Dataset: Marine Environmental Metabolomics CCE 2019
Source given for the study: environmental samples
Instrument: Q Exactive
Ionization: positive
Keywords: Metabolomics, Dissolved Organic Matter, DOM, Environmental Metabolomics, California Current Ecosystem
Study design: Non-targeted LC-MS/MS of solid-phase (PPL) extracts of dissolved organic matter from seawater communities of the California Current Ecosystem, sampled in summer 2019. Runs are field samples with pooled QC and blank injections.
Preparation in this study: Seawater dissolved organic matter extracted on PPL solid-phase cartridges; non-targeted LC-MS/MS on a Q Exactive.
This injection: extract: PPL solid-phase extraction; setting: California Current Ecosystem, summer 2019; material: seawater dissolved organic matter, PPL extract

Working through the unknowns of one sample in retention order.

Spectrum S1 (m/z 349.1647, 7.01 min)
81.0705 : 322 C6H9+, 95.0860 : 272 C7H11+, 107.0860 : 392 C8H11+, 133.1015 : 330, 135.0806 : 267 C9H11O+, 145.1012 : 311, 157.1013 : 334 C12H13+, 159.1172 : 266 C12H15+, 161.0962 : 322 C11H13O+, 171.1168 : 303 C13H15+, 173.0961 : 281 C12H13O+, 183.1174 : 280 C14H15+, 187.1118 : 273 C13H15O+, 197.1328 : 266 C15H17+, 201.1284 : 272 C14H17O+, 207.1015 : 490 C12H15O3+, 211.1123 : 278 C15H15O+, 215.1063 : 271, 225.1277 : 319 C16H17O+, 229.1211 : 372, 243.1369 : 377, 257.1277 : 611, 257.1546 : 377 C17H21O2+ (loss of C2H4O4), 271.1333 : 398 C17H19O3+ (loss of C2H6O3), 285.1229 : 908, 285.1499 : 499 C18H21O3+ (loss of CH2O2 + H2O), 285.1856 : 434, 289.1446 : 335 C17H21O4+ (loss of C2H4O2), 303.1596 : 605 C18H23O4+ (loss of CH2O2), 303.1960 : 418, 313.1436 : 356 C19H21O4+ (loss of 2 H2O), 313.1801 : 393, 317.1476 : 391, 331.1539 : 722, 331.1912 : 918, 349.1646 : 1000 precursor
Likely formula C19H24O6 ([M+H]+, ion C19H25O6+).

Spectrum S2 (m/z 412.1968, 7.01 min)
81.0705 : 251 C6H9+, 95.0860 : 178 C7H11+, 107.0859 : 204 C8H11+, 119.0859 : 229 C9H11+, 121.1014 : 200, 145.1011 : 174, 173.0964 : 179 C12H13O+, 187.1121 : 193 C13H15O+, 201.1277 : 168 C14H17O+, 227.1435 : 169 C16H19O+, 229.1226 : 242 C15H17O2+, 243.1386 : 197 C16H19O2+, 257.1189 : 223, 271.1346 : 331 C17H19O3+, 285.1505 : 295, 289.1454 : 266, 299.1300 : 388, 299.1663 : 202, 303.1615 : 301, 313.1455 : 276, 313.1819 : 220, 317.1403 : 441 C18H21O5+ (loss of C2H9NO3), 317.1773 : 211, 331.1558 : 503 C19H23O5+ (loss of CH7NO3), 331.1927 : 320, 335.1508 : 313 C18H23O6+ (loss of C2H7NO2), 345.1354 : 300 C19H21O6+ (loss of CH9NO2), 345.1727 : 198, 349.1667 : 521 C19H25O6+ (loss of CH5NO2), 349.2034 : 167, 359.1507 : 441 C20H23O6+ (loss of 2 H2O + NH3), 359.1885 : 399, 363.1463 : 427, 377.1616 : 1000 C20H25O7+ (loss of H2O + NH3), 377.1994 : 390, 395.1687 : 730
Likely formula C20H26O8 ([M+NH4]+, ion C20H30NO8+). This scan alone may not settle the call.

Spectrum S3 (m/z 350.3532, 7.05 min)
75.0924 : 133 C3H11N2+, 79.0549 : 58 C6H7+, 81.0705 : 475 C6H9+, 84.0814 : 179 C5H10N+, 95.0861 : 168 C7H11+, 98.0969 : 46 C6H12N+, 105.0702 : 46 C8H9+, 107.0859 : 66 C8H11+, 112.1124 : 346 C7H14N+, 119.0858 : 60 C9H11+, 121.1016 : 48, 126.1280 : 228 C8H16N+, 129.1389 : 146 C7H17N2+, 133.1012 : 43, 143.1544 : 259 C8H19N2+, 147.1169 : 71 C11H15+, 157.1014 : 52 C12H13+, 173.1329 : 44 C13H17+, 197.2014 : 69 C12H25N2+, 214.2279 : 189 C12H28N3+, 241.1226 : 44, 241.1587 : 56, 265.2641 : 50 C17H33N2+ (loss of C5H11N), 269.1174 : 46, 269.1537 : 100, 279.2797 : 252 C18H35N2+ (loss of C4H9N), 287.1282 : 75, 287.1642 : 115, 297.1486 : 60, 315.1228 : 90, 315.1593 : 212, 332.1538 : 44, 332.1889 : 63, 333.1328 : 108, 333.1698 : 286, 350.3530 : 1000 precursor
Tentatively CC(C)=CCCC(C)=CCCC(C)=CCNCCCNCCCCN or a related isomer (C22H43N3, [M+H]+).

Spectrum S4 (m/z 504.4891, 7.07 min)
75.0924 : 93 C3H11N2+, 79.0549 : 66 C6H7+, 81.0705 : 815 C6H9+, 84.0814 : 108 C5H10N+, 93.0705 : 56 C7H9+, 95.0498 : 21, 95.0861 : 226 C7H11+, 107.0860 : 56 C8H11+, 109.0653 : 24, 109.1017 : 56 C8H13+, 112.1125 : 171 C7H14N+, 121.1015 : 89, 123.1171 : 26, 129.1388 : 231 C7H17N2+, 135.1173 : 31, 137.1326 : 160 C10H17+, 149.1327 : 51 C11H17+, 229.2277 : 247 C13H29N2O+, 276.2687 : 1000 C19H34N+, 283.2743 : 143, 294.2796 : 46 C19H36NO+, 504.4892 : 525 precursor
Ion formula probably C32H62N3O+. This ion alone may not settle the call.

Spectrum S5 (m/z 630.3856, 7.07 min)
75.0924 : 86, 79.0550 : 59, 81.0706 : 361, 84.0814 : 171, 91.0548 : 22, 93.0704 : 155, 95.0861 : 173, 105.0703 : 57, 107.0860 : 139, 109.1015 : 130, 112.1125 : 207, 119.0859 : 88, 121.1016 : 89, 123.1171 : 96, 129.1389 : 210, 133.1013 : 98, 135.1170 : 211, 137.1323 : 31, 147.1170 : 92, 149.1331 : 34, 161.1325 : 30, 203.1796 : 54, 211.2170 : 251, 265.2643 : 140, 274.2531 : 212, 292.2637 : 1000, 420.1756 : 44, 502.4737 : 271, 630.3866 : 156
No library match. Ranked ion formulas (unconfirmed): C33H52N5O7+, score 0.14. Small ions: 147.1170 C11H15+, 135.1170 C10H15+, 129.1389 C7H17N2+, 123.1171 C9H15+, 119.0859 C9H11+, 112.1125 C7H14N+, 109.1015 C8H13+, 107.0860 C8H11+, 105.0703 C8H9+, 95.0861 C7H11+, 93.0704 C7H9+, 84.0814 C5H10N+, 81.0706 C6H9+, 79.0550 C6H7+, 75.0924 C3H11N2+. Often a marker: 84.0814 (lysine or pipecolate immonium); isomers are possible.

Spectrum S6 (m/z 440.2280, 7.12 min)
81.0706 : 351 C6H9+, 93.0703 : 206 C7H9+, 95.0860 : 225 C7H11+, 107.0859 : 209 C8H11+, 109.0652 : 179 C7H9O+, 119.0859 : 206 C9H11+, 145.1014 : 190, 152.1067 : 193 C9H14NO+, 157.1009 : 185 C12H13+, 161.0963 : 187 C11H13O+, 215.1067 : 190 C14H15O2+, 243.1377 : 203, 281.1544 : 228 C19H21O2+, 285.1488 : 211, 299.1647 : 265 C19H23O3+, 313.1436 : 232 C19H21O4+, 313.1805 : 238 C20H25O3+, 317.1391 : 186, 327.1603 : 367 C20H23O4+, 331.1546 : 231 C19H23O5+, 331.1908 : 209 C20H27O4+, 341.1752 : 393 C21H25O4+ (loss of CH9NO4), 345.1330 : 196, 345.1705 : 451 C20H25O5+ (loss of C2H9NO3), 359.1863 : 608 C21H27O5+ (loss of CH7NO3), 363.1817 : 243 C20H27O6+ (loss of C2H7NO2), 369.1691 : 197, 373.1659 : 320 C21H25O6+ (loss of CH9NO2), 377.1543 : 285, 377.2007 : 375, 387.1807 : 621 C22H27O6+ (loss of 2 H2O + NH3), 391.1808 : 286, 405.1511 : 270, 405.1942 : 1000, 423.1609 : 294, 423.2115 : 454
Likely formula C22H30O8 ([M+NH4]+, ion C22H34NO8+).

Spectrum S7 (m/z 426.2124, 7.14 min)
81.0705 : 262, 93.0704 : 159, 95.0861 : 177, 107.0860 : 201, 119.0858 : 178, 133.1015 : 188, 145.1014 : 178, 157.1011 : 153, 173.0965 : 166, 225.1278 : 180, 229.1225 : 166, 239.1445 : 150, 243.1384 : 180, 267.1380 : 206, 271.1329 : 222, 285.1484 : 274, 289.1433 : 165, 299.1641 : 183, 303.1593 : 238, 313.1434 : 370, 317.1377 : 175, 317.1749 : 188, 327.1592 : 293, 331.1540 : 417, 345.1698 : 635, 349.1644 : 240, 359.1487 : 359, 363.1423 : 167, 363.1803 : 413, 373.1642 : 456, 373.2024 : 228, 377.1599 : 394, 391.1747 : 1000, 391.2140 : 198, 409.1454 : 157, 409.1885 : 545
Likely formula C21H28O8 ([M+NH4]+, ion C21H32NO8+).

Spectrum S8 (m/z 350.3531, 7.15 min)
75.0924 : 130 C3H11N2+, 79.0549 : 45 C6H7+, 81.0705 : 508 C6H9+, 83.0497 : 52, 84.0814 : 147 C5H10N+, 85.0290 : 143, 93.0704 : 49 C7H9+, 95.0860 : 150 C7H11+, 98.0970 : 55 C6H12N+, 107.0858 : 46 C8H11+, 112.1124 : 348 C7H14N+, 119.0859 : 44 C9H11+, 126.1280 : 238 C8H16N+, 129.1388 : 130 C7H17N2+, 135.0442 : 115, 143.1544 : 252 C8H19N2+, 145.1011 : 45, 149.0964 : 48, 159.1171 : 38 C12H15+, 194.1905 : 44 C13H24N+, 197.2012 : 70 C12H25N2+, 214.2278 : 190 C12H28N3+, 265.2632 : 52, 269.1537 : 83, 271.1699 : 45, 279.2794 : 259 C18H35N2+ (loss of C4H9N), 287.1285 : 57, 287.1644 : 106, 297.1482 : 49, 314.2332 : 235, 315.1227 : 70, 315.1591 : 190, 332.1918 : 55, 333.1330 : 66, 333.1697 : 264, 350.3531 : 1000 precursor
Likely formula C22H43N3 ([M+H]+, ion C22H44N3+). This scan alone may not settle the call.
